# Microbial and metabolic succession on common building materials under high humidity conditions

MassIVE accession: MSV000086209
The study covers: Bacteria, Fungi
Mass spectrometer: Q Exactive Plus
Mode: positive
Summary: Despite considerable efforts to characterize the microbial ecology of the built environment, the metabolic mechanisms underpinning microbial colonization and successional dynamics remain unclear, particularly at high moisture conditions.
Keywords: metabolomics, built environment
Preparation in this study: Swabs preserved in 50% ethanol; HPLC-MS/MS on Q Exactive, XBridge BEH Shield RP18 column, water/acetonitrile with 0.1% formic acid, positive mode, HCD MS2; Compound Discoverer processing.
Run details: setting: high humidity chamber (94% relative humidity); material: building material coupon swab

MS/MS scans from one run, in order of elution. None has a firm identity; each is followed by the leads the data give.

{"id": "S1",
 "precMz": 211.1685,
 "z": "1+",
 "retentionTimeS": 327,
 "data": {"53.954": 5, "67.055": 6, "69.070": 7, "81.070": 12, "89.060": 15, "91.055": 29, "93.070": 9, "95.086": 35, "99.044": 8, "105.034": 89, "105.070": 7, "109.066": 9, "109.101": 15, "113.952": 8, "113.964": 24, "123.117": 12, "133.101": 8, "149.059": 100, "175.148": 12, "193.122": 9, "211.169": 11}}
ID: Likely formula C13H22O2 ([M+H]+, ion C13H23O2+).

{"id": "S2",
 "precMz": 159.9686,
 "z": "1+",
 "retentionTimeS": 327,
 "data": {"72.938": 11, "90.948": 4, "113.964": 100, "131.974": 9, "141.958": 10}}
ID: Likely inorganic or metal-containing ion. (p = 0.80)

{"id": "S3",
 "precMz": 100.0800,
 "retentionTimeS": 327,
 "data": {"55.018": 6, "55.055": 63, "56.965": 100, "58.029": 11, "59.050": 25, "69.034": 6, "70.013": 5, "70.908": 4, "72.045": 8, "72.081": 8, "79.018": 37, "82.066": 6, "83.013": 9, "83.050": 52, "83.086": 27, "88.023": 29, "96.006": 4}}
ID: No annotation.

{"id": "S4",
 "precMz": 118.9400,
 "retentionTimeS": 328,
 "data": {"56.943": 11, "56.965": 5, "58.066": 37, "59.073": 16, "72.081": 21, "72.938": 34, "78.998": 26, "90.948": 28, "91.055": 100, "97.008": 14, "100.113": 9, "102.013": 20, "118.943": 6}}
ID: Unassigned.

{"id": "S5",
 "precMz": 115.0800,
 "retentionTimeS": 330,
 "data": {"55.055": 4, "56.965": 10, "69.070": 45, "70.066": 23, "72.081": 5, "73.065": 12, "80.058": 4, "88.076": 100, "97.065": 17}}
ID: No annotation.

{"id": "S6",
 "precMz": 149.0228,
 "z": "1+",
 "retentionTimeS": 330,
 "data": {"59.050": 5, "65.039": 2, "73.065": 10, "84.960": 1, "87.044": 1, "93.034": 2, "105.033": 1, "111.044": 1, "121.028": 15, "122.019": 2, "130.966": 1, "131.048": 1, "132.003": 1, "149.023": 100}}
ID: Composition C8H5O3+; not identified further. A better scan would help confirm this. (p = 0.98).
Peak assignments: 149.023 = C8H5O3+ precursor; 121.028 = C7H5O2+ (loss of CO); 105.033 = C7H5O+ (loss of CO2); 93.034 = C6H5O+ (loss of C2O2); 65.039 = C5H5+ (loss of C3O3)

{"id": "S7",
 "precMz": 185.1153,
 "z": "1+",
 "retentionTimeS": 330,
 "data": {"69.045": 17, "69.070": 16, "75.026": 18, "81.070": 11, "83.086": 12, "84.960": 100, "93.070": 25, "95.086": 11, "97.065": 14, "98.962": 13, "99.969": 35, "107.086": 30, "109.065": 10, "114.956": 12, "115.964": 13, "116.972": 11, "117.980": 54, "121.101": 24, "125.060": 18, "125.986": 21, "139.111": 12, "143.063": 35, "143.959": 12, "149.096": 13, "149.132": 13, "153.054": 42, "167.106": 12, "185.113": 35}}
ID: Mass differences fit H2O to 167.106, CH2O2 to 139.111. Low-mass fragments fit 139.111 C9H15O+, 125.060 C7H9O2+, 121.101 C9H13+, 109.065 C7H9O+, 107.086 C8H11+.

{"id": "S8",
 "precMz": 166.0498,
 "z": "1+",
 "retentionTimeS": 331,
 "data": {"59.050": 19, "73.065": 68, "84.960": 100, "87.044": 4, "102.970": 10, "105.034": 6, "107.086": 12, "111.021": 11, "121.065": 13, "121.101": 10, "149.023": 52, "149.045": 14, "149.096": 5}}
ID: Mass differences fit NH3 to 149.023. Low-mass fragments fit 73.065 C4H9O+, 59.050 C3H7O+.

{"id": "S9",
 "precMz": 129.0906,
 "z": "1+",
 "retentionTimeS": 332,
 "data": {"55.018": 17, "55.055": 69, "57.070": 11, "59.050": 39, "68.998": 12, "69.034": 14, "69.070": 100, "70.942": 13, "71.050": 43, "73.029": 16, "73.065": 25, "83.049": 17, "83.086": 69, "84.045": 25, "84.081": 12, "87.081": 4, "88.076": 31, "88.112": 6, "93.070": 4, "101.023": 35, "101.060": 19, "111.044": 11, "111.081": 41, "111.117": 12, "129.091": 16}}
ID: Mass differences fit H2O to 111.081, C2H4 to 101.060, CH2O2 to 83.086, C2H4O2 to 69.070. Low-mass fragments fit 111.081 C7H11O+, 101.060 C5H9O2+, 88.076 C4H10NO+, 84.081 C5H10N+, 84.045 C4H6NO+, 83.086 C6H11+, 83.049 C5H7O+, 73.065 C4H9O+, 73.029 C3H5O2+, 71.050 C4H7O+, 69.070 C5H9+, 69.034 C4H5O+, 57.070 C4H9+, 55.018 C3H3O+. Possible markers: 84.045 (glutamate or glutamine fragment).

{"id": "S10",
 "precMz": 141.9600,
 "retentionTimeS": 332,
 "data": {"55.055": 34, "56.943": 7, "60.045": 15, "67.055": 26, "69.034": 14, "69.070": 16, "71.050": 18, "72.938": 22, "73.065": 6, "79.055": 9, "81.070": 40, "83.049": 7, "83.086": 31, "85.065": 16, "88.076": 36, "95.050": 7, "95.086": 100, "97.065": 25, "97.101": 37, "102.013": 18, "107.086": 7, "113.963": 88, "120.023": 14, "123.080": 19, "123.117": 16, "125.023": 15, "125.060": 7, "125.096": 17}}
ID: Unknown.

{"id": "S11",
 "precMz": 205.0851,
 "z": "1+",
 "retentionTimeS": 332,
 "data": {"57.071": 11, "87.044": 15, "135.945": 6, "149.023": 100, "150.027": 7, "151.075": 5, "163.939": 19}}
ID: [M+H-H2O]+ of C12H14O4; best candidate, uncertain: Monobutyl phthalate, CCCCOC(=O)c1ccccc1C(=O)O. (p = 0.63).
Peak assignments: 151.075 = C9H11O2+ (loss of C3H2O); 149.023 = C8H5O3+ (loss of C4H8); 87.044 = C4H7O2+ (loss of C8H6O); 57.071 = C4H9+ (loss of C8H4O3)
Ranked candidates for C12H14O4 [M+H-H2O]+: Monobutyl phthalate, CCCCOC(=O)c1ccccc1C(=O)O, p=0.63; something else, p=0.37

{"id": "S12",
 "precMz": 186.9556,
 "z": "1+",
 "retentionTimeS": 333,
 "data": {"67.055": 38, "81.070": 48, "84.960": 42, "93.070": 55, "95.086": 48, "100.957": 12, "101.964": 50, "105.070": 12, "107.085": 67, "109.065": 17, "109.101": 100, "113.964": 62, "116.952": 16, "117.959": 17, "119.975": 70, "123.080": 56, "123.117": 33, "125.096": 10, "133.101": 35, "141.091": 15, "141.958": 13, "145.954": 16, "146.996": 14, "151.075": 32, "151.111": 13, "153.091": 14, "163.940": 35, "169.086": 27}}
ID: Likely inorganic or metal-containing ion. (p = 0.80)

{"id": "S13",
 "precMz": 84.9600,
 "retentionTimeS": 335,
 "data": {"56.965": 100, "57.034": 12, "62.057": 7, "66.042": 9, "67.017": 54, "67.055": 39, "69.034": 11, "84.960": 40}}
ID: Mass differences fit CO to 56.965.

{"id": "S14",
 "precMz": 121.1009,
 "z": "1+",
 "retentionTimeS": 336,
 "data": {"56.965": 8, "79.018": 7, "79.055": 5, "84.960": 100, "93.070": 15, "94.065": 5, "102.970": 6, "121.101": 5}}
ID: Composition C9H13+; not identified further. Another ion of the same compound would help confirm this. Much of the strong signal is not assigned to this ion.

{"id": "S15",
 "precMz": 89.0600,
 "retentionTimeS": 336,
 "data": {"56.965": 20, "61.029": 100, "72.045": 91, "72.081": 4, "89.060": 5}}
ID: Mass differences fit C2H4 to 61.029.

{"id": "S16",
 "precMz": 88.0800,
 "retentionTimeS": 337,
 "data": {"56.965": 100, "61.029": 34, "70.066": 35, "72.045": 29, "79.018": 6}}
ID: Not annotated.

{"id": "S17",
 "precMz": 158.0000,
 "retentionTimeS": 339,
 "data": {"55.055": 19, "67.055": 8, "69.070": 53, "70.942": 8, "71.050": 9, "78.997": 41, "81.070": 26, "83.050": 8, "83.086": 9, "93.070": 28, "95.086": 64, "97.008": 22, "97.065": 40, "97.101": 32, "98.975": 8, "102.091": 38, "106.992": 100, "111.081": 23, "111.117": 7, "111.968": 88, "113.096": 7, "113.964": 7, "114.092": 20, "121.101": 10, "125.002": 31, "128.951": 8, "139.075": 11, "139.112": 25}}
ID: Unassigned.

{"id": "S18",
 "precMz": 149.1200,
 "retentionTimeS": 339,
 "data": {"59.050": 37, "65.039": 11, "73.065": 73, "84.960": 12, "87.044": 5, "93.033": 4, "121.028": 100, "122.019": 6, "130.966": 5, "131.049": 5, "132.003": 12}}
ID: No confident match or formula.

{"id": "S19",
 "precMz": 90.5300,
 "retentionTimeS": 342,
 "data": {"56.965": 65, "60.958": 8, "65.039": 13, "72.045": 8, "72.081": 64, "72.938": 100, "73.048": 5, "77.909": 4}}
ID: No confident match or formula.
